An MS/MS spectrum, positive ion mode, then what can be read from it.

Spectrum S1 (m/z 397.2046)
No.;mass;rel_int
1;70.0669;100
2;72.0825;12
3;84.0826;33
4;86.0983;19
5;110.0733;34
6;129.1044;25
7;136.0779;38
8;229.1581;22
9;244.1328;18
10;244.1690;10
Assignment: Tentative composition C22H26FN4O2+. Much of the strong signal is not assigned to this ion. Retention time: 268 s.

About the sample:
MS platform: Q Exactive
Preparation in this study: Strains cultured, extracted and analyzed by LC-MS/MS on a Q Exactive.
Run type: pooled QC
Title: Tiny Earth JGI strains Batch 1
Tags: Tiny Earth, JGI, Antibiotic Discovery
